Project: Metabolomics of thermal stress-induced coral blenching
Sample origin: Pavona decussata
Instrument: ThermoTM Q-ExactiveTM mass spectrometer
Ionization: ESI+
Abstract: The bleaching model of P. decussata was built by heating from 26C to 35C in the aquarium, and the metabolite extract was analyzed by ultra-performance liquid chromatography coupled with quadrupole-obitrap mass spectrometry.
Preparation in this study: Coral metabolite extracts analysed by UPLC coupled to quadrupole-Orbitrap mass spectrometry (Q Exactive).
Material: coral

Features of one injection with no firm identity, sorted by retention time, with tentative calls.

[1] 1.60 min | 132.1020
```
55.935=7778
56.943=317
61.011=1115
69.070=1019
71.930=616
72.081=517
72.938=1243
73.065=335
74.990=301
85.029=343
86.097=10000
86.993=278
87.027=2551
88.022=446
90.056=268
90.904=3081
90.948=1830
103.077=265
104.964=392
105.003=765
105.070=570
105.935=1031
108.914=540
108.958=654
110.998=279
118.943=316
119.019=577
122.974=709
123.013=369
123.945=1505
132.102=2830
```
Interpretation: Ion C6H14NO2+, likely [M+H]+ of C6H13NO2; structure open. Much of the strong signal is not assigned to this ion.

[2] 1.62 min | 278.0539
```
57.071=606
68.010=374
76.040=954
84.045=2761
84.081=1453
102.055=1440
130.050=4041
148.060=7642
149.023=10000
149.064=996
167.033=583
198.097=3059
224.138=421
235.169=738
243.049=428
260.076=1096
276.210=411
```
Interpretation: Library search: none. Formula candidates: C8H13N3O6P+ (score 0.22, explains 70%); C9H13ClN3O5+ (score 0.10, explains 67%). Losses from the precursor: SO3 to 198.097. By mass alone: 130.050 C5H8NO3+, 102.055 C4H8NO2+, 84.081 C5H10N+, 84.045 C4H6NO+, 76.040 C2H6NO2+, 57.071 C4H9+. Commonly read as 84.045 (glutamate or glutamine fragment), though other structures fit.

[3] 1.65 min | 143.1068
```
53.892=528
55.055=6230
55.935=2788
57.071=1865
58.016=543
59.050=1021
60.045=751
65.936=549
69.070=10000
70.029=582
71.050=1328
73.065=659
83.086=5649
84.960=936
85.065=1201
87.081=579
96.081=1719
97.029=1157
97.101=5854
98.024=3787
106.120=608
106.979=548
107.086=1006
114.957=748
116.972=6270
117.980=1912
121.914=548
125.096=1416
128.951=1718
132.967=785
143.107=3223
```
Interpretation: Ion C8H15O2+, likely [M+H]+ of C8H14O2; structure open. Confidence 0.73.
Fragment ions: 143.107 = C8H15O2+ precursor; 125.096 = C8H13O+; 107.086 = C8H11+; 97.101 = C7H13+; 87.081 = C5H11O+; 85.065 = C5H9O+; 83.086 = C6H11+; 73.065 = C4H9O+; 71.050 = C4H7O+; 69.070 = C5H9+; 59.050 = C3H7O+; 57.071 = C4H9+; 55.055 = C4H7+

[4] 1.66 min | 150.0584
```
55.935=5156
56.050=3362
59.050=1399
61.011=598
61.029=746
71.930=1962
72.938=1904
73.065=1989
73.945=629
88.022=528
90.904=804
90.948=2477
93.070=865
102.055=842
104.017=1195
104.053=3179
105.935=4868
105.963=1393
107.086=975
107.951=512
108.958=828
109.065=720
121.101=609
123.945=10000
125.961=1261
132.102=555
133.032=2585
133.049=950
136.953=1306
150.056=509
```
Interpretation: The ion is C5H12NO2S+. Much of the strong signal is not assigned to this ion.

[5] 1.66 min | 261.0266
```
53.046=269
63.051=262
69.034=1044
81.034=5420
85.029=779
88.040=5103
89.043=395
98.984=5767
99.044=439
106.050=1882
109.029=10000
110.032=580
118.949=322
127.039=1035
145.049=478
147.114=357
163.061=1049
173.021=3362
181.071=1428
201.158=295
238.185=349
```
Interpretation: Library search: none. Formula candidates: C9H10ClN2O5+ (score 0.09, explains 76%). By mass alone: 163.061 C6H11O5+, 127.039 C6H7O3+, 109.029 C6H5O2+, 106.050 C3H8NO3+, 88.040 C3H6NO2+, 85.029 C4H5O2+, 81.034 C5H5O+, 69.034 C4H5O+.

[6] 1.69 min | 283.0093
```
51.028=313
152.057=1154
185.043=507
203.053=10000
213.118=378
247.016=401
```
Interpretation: Ion formula probably C6H12NaO9S+. Confidence 0.53.
Ranked candidates for C6H12O9S [M+Na]+: galactose 6-sulfate, O=S(=O)(O)OCC1OC(O)C(O)C(O)C1O 11%; 3-O-sulfo-galactopyranose, O=S(=O)(O)OC1C(O)C(O)OC(CO)C1O 4%; not listed 85%
Fragment ions: 203.053 = C6H12NaO6+; 185.043 = C6H10NaO5+

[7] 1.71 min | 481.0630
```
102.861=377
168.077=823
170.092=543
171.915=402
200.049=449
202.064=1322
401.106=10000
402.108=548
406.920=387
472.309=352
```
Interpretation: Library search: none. Formula candidates: C16H18N4NaO10S+ (score 0.09, explains 67%). Losses from the precursor: SO3 to 401.106. By mass alone: 168.077 C7H10N3O2+.

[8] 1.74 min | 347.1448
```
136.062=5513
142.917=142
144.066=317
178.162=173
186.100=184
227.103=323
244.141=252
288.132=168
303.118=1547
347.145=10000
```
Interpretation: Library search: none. No confident formula. By mass alone: 144.066 C6H10NO3+, 136.062 C5H6N5+. Commonly read as 136.062 (protonated adenine), though other structures fit.

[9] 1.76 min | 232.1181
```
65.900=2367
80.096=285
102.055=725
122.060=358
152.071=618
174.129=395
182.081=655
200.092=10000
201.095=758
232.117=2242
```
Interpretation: Ion formula probably C10H18NO5+. Confidence 0.72.
Fragment ions: 232.117 = C10H18NO5+ precursor; 200.092 = C9H14NO4+; 182.081 = C9H12NO3+; 152.071 = C8H10NO2+; 102.055 = C4H8NO2+

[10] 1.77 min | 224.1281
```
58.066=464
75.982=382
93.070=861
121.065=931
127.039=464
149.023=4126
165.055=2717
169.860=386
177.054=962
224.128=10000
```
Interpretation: Ion formula probably C12H18NO3+. This spectrum alone may not be enough to confirm it. Confidence 0.84.
Fragment ions: 224.128 = C12H18NO3+ precursor; 165.055 = C9H9O3+; 127.039 = C6H7O3+; 121.065 = C8H9O+; 93.070 = C7H9+; 58.066 = C3H8N+

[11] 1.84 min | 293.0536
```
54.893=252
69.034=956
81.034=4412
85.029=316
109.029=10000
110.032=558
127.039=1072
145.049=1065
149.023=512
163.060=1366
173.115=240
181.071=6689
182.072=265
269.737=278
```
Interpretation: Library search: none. Formula candidates: C9H14N2O7P+ (score 0.44, explains 80%); C10H14ClN2O6+ (score 0.27, explains 80%). By mass alone: 127.039 C6H7O3+, 109.029 C6H5O2+, 81.034 C5H5O+, 69.034 C4H5O+.

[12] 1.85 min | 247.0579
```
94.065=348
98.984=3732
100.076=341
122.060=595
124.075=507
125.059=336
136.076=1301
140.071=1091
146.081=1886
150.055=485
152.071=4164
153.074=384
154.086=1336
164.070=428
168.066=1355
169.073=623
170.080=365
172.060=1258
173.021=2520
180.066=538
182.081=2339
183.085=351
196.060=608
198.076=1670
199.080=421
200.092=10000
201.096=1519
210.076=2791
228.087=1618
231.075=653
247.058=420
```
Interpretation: The ion is C6H16O8P+. This scan alone may not settle the call.

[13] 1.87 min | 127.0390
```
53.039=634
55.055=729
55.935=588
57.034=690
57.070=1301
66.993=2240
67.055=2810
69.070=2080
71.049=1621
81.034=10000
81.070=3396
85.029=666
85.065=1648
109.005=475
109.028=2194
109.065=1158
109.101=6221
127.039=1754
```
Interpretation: Ion formula probably C6H7O3+.

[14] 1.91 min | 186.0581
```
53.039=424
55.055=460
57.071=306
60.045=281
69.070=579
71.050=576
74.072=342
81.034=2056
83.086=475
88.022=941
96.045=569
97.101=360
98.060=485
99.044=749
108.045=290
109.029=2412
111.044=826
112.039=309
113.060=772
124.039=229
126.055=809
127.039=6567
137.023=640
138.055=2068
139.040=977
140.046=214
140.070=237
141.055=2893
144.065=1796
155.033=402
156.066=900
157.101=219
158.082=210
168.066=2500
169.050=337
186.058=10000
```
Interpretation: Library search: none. No confident formula. Losses from the precursor: CH4S to 138.055. By mass alone: 138.055 C7H8NO2+, 126.055 C6H8NO2+, 113.060 C6H9O2+, 111.044 C6H7O2+, 109.029 C6H5O2+, 99.044 C5H7O2+, 98.060 C5H8NO+, 96.045 C5H6NO+, 83.086 C6H11+, 81.034 C5H5O+, 71.050 C4H7O+, 69.070 C5H9+, 55.055 C4H7+, 53.039 C4H5+.

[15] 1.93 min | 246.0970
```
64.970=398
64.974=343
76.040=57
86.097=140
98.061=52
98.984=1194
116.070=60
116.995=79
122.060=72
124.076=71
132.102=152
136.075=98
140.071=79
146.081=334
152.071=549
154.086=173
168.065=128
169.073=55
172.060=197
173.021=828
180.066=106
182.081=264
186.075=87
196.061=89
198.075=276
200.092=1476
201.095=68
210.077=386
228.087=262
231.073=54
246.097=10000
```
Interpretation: Ion C10H16NO6+, likely [M+H]+ of C10H15NO6; structure open. Confidence 0.75.
Ranked candidates for C10H15NO6 [M+H]+: Mycosporine glycine, COC1=C(NCC(=O)O)CC(O)(CO)CC1=O 45%; not listed 55%
Fragment ions: 246.097 = C10H16NO6+ precursor; 228.087 = C10H14NO5+; 210.077 = C10H12NO4+; 200.092 = C9H14NO4+; 196.061 = C9H10NO4+; 182.081 = C9H12NO3+; 180.066 = C9H10NO3+; 172.060 = C7H10NO4+; 168.065 = C8H10NO3+; 154.086 = C8H12NO2+; 152.071 = C8H10NO2+; 146.081 = C6H12NO3+; 140.071 = C7H10NO2+; 136.075 = C8H10NO+; 132.102 = C6H14NO2+; 124.076 = C7H10NO+; 122.060 = C7H8NO+; 116.070 = C5H10NO2+; 86.097 = C5H12N+

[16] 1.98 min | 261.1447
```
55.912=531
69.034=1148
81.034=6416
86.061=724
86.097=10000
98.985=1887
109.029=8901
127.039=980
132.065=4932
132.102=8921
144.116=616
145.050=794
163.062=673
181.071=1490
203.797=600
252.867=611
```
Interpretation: Ion C11H21N2O5+, likely [M+H]+ of C11H20N2O5; structure open. Confidence 0.84.
Fragment ions: 145.050 = C6H9O4+; 132.102 = C6H14NO2+; 132.065 = C5H10NO3+; 127.039 = C6H7O3+; 109.029 = C6H5O2+; 86.097 = C5H12N+; 86.061 = C4H8NO+; 81.034 = C5H5O+; 69.034 = C4H5O+
